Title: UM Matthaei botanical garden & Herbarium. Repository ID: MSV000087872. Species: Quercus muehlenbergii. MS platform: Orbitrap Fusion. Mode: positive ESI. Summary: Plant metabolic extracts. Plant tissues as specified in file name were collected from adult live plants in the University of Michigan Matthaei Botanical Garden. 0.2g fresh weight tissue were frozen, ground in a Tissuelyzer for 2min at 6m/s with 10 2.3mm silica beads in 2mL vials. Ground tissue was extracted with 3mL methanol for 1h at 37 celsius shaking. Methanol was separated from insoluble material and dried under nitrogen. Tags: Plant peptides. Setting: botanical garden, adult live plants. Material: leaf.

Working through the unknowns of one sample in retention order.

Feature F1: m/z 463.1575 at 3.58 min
strong (>30%): 463.1578 [C21H28NaO10+ precursor]
medium (5-30%): 205.0474 [C9H10NaO4+] 266.0762 [C11H15NaO6+•]
weak (<5%): 97.9129 114.0320 153.0181 [C7H5O4+] 267.0848 [C11H16NaO6+] 287.0541 [C13H12NaO6+] 335.0526 335.0910 383.3915 402.2767 415.1364 [C20H24NaO8+ loss of CH4O2] 445.1595
ID: Tentatively COc1cc(C(O)C(CO)Oc2c(OC)cc(C(O)C(O)CO)cc2OC)ccc1O (C21H28O10, [M+Na]+). Estimated probability 0.59.
Possible structures for C21H28O10 [M+Na]+ (probability): COc1cc(C(O)C(CO)Oc2c(OC)cc(C(O)C(O)CO)cc2OC)ccc1O (59%); not listed (41%)

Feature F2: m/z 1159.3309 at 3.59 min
strong (>30%): 107.0496 [C7H7O+] 231.0652 [C13H11O4+] 257.0809 [C15H13O4+] 273.0758 [C15H13O5+]
medium (5-30%): 85.0291 [C4H5O2+] 119.0494 [C8H7O+] 123.0443 [C7H7O2+] 139.0393 [C7H7O3+] 145.0494 [C6H9O4+] 147.0443 [C9H7O2+] 151.0394 [C8H7O3+] 243.0652 [C14H11O4+] 245.0806 [C14H13O4+] 255.0654 [C15H11O4+] 285.0757 [C16H13O5+] 377.1025 [C22H17O6+] 391.0809 [C22H15O7+] 393.0971 [C22H17O7+] 409.0926 [C22H17O8+] 411.1088 [C22H19O8+] 435.1272 [C21H23O10+]
weak (<5%): 275.0552 [C14H11O6+]
ID: Ion C57H59O26+, likely [M+H]+ of C57H58O26; structure open. Estimated probability 0.81.

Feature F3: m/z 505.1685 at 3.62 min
strong (>30%): 203.0527 [C6H12NaO6+] 505.1681 [C23H30NaO11+ precursor]
medium (5-30%): 325.1061 [C17H18NaO5+] 464.1617 487.2181
weak (<5%): 55.9049 82.0573 137.0597 [C8H9O2+] 151.1957 207.0424 461.2019
ID: Ion C23H30NaO11+, likely [M+Na]+ of C23H30O11; structure open. Estimated probability 0.71.

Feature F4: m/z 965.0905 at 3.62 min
strong (>30%): 277.0349 [C13H9O7+] 303.0133 409.0201 465.0085 645.0716 [C28H21O18+]
medium (5-30%): 163.0030 335.0452 335.0807 335.1150 381.0229 421.0201 425.0140 437.0147 446.9958 449.0107 456.1348 459.0329 487.0298 527.0432 531.0164 601.0793 627.0581
ID: Ion C42H29O27+, likely [M+H]+ of C42H28O27; structure open. Class: Tannins. Estimated probability 0.86.

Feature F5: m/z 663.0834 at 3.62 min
strong (>30%): 303.0135 409.0179 421.0179 437.0132 465.0095 645.0721 [C28H21O18+ loss of H2O]
medium (5-30%): 163.0025 353.0291 381.0234 393.0249 411.0338 [C20H11O10+] 423.0339 [C21H11O10+] 434.9905 [C10H11O19+] 439.0285 [C21H11O11+] 441.0422 446.9891 [C11H11O19+] 449.0117 481.0391 [C23H13O12+] 487.0293 507.0217 601.0829 [C27H21O16+ loss of CH2O3] 619.0920 [C27H23O17+ loss of CO2]
ID: Ion C28H23O19+, likely [M+H]+ of C28H22O19; structure open. Estimated probability 0.83.

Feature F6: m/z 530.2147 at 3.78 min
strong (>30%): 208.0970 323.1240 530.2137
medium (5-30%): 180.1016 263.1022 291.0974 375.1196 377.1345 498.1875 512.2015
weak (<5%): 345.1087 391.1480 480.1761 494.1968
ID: Formula candidates: C26H32N3O9+ 0.10. Neutral losses: CH4O to 498.1875.

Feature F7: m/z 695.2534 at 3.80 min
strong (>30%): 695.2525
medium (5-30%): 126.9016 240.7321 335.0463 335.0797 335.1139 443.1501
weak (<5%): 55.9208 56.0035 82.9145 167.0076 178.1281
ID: Best ion formula, uncertain: C31H44NaO16+. Another ion of the same compound would help confirm this.

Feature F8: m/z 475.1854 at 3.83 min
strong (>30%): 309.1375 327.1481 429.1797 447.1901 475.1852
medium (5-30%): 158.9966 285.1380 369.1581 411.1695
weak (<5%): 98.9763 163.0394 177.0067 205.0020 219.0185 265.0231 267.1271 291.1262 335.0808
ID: Neutral losses: CO to 447.1901, CH2O2 to 429.1797.

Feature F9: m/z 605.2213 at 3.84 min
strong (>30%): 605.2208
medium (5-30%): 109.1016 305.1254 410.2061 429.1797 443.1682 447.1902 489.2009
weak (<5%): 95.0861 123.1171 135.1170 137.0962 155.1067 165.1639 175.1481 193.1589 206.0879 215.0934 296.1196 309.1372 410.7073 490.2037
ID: Neutral losses: C6H10O5 to 443.1682. Small ions: 165.1639 C12H21+, 135.1170 C10H15+, 123.1171 C9H15+, 109.1016 C8H13+, 95.0861 C7H11+.

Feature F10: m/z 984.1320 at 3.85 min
strong (>30%): 277.0347 [C13H9O7+] 303.0141 455.0256 [C21H11O12+] 481.0031
medium (5-30%): 335.0863 367.0056 381.0229 409.0167 439.0282 [C21H11O11+] 462.9931 469.0427 [C22H13O12+] 471.0189 [C21H11O13+] 479.0262 493.0423 [C24H13O12+] 495.0208 519.0244 [C18H15O18+] 521.0352 547.0157 565.0213 605.0757 [C26H21O17+] 633.0703 746.2070
ID: Ion C42H34NO27+, likely [M+NH4]+ of C42H30O27; structure open. Estimated probability 0.73.

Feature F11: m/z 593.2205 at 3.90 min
strong (>30%): 593.2208 [C27H38NaO13+ precursor]
medium (5-30%): 203.0526 [C6H12NaO6+] 383.1466 [C20H24NaO6+] 400.1578
weak (<5%): 123.1168 [C9H15+] 127.0393 [C6H7O3+] 189.1274 [C13H17O+] 201.0373 [C6H10NaO6+] 204.0764 [C10H13NaO3+•] 213.0777 216.0646 232.0712 [C11H13NaO4+•] 234.0860 [C11H15NaO4+•] 297.0916 [C21H13O2+] 319.1281 355.0702 381.1179 406.1759 413.1575 [C21H26NaO7+] 425.1470 [C20H25O10+] 431.1184 431.1678 [C21H28NaO8+]
ID: Best ion formula, uncertain: C27H38NaO13+. Estimated probability 0.88.
Possible structures for C27H38O13 [M+Na]+ (probability): Rourinoside, COc1cc(C(OC2OC(CO)C(O)C(O)C2O)C(CO)Oc2c(OC)cc(CCCO)cc2OC)ccc1O (14%); not listed (86%)

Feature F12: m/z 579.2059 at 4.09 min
strong (>30%): 579.2042 [C26H36NaO13+ precursor]
medium (5-30%): 123.0444 [C7H7O2+] 127.0392 [C6H7O3+] 247.0609 [C13H11O5+] 287.0549 [C15H11O6+] 409.0925
weak (<5%): 139.0393 [C7H7O3+] 163.0389 [C9H7O3+] 163.9120 203.0525 [C6H12NaO6+] 215.0930 220.0713 [C10H13NaO4+•] 250.0817 [C11H15NaO5+•] 271.0600 [C15H11O5+] 275.0566 [C14H11O6+] 301.0714 [C16H13O6+] 335.1023 382.1232 [C16H23NaO9+•] 429.1778 [C20H29O10+] 447.1617 [C21H28NaO9+] 469.9238 549.3561
ID: Ion C26H36NaO13+, likely [M+Na]+ of C26H36O13; structure open. This scan alone may not settle the call. Estimated probability 0.91.

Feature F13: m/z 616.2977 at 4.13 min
strong (>30%): 211.0968 [C11H15O4+]
medium (5-30%): 167.0706 [C9H11O3+] 181.0859 [C10H13O3+] 193.0869 [C11H13O3+] 207.1017 [C12H15O3+] 209.0806 [C11H13O4+]
weak (<5%): 137.0596 335.1167
ID: Best ion formula, uncertain: C29H46NO13+. This scan alone may not settle the call. Estimated probability 0.54.

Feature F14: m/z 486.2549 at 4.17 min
strong (>30%): 145.0860 [C7H13O3+]
medium (5-30%): 158.9964 173.0807 [C8H13O4+] 181.0859 [C10H13O3+] 191.0706 [C11H11O3+] 191.0914 [C8H15O5+] 207.1013 [C12H15O3+] 275.0858 277.0815 277.1079 306.1333 317.1237 335.1337 381.1743 [C16H29O10+] 405.1754 [C18H29O10+ loss of C2H11NO2] 423.1860 [C18H31O11+ loss of C2H9NO] 431.1948 451.1586 486.2525 [C20H40NO12+ precursor]
weak (<5%): 131.0705 [C6H11O3+] 235.0965 [C13H15O4+] 245.0745
ID: Ion C20H40NO12+, likely [M+NH4]+ of C20H36O12; structure open. Estimated probability 0.88.

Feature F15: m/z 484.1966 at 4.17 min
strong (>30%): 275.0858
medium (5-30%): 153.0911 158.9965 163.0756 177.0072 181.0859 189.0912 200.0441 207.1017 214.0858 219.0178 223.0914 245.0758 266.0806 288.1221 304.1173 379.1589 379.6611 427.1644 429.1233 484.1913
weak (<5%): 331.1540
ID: Ion formula C26H30NO8+; adduct and structure open. This scan alone may not settle the call. Some main peaks are unassigned, so the spectrum may be mixed.
